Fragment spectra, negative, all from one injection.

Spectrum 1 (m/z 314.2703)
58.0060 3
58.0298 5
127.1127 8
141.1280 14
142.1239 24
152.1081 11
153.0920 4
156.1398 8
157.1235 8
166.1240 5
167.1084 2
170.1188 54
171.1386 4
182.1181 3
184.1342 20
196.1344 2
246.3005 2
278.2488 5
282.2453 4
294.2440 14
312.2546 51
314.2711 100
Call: Tentatively 9,10-dihydroxyoctadecanamide, CCCCCCCCC(O)C(O)CCCCCCCC(N)=O or a related isomer (C18H37NO3, [M-H]-). Collision energy 27.5.
Chance of each structure for C18H37NO3 [M-H]-: 9,10-dihydroxyoctadecanamide, CCCCCCCCC(O)C(O)CCCCCCCC(N)=O 0.64 | other 0.36
Annotated peaks: 314.2711 C18H36NO3- precursor | 282.2453 C17H32NO2- loss of CH4O | 278.2488 C18H32NO- loss of 2 H2O | 184.1342 C10H18NO2- loss of C8H18O | 171.1386 C10H19O2- loss of C8H17NO | 170.1188 C9H16NO2- loss of C9H20O | 166.1240 C10H16NO- loss of C8H20O2 | 157.1235 C9H17O2- loss of C9H19NO | 156.1398 C9H18NO- loss of C9H18O2 | 153.0920 C9H13O2- loss of C9H23NO | 152.1081 C9H14NO- loss of C9H22O2 | 142.1239 C8H16NO- loss of C10H20O2 | 141.1280 C9H17O- loss of C9H19NO2 | 127.1127 C8H15O- loss of C10H21NO2 | 58.0298 C2H4NO-

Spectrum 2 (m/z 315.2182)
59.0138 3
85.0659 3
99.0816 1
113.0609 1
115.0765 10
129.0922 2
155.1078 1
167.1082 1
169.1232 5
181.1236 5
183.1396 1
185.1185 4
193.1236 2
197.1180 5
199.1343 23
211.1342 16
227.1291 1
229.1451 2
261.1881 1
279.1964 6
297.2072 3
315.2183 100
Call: A weak lead: FA 17:1;O3, C17H32O5, [M-H]-. Collision energy 27.5.
Annotated peaks: 315.2183 C17H31O5- precursor | 297.2072 C17H29O4- loss of H2O | 279.1964 C17H27O3- loss of 2 H2O | 229.1451 C12H21O4- loss of C5H10O | 211.1342 C12H19O3- loss of C5H12O2 | 199.1343 C11H19O3- loss of C6H12O2 | 197.1180 C11H17O3- loss of C6H14O2 | 185.1185 C10H17O3- loss of C7H14O2 | 183.1396 C11H19O2- loss of C6H12O3 | 181.1236 C11H17O2- loss of C6H14O3 | 169.1232 C10H17O2- loss of C7H14O3 | 167.1082 C10H15O2- loss of C7H16O3 | 155.1078 C9H15O2- loss of C8H16O3 | 129.0922 C7H13O2- loss of C10H18O3 | 115.0765 C6H11O2- | 113.0609 C6H9O2- | 85.0659 C5H9O- | 59.0138 C2H3O2-

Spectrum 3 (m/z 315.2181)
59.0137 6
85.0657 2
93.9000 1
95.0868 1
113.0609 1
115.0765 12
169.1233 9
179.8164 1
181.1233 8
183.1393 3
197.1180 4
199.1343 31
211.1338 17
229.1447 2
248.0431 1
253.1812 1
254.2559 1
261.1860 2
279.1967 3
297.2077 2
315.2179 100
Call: A weak lead: FA 17:1;O3, C17H32O5, [M-H]-. Collision energy 27.5.
Annotated peaks: 315.2179 C17H31O5- precursor | 297.2077 C17H29O4- loss of H2O | 279.1967 C17H27O3- loss of 2 H2O | 261.1860 C17H25O2- loss of 3 H2O | 253.1812 C15H25O3- loss of C2H6O2 | 229.1447 C12H21O4- loss of C5H10O | 211.1338 C12H19O3- loss of C5H12O2 | 199.1343 C11H19O3- loss of C6H12O2 | 197.1180 C11H17O3- loss of C6H14O2 | 183.1393 C11H19O2- loss of C6H12O3 | 181.1233 C11H17O2- loss of C6H14O3 | 169.1233 C10H17O2- loss of C7H14O3 | 115.0765 C6H11O2- | 113.0609 C6H9O2- | 85.0657 C5H9O- | 59.0137 C2H3O2-

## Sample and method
Species named by the depositors: Astragalus membranaceus
Acquired on: Q Exactive
Project: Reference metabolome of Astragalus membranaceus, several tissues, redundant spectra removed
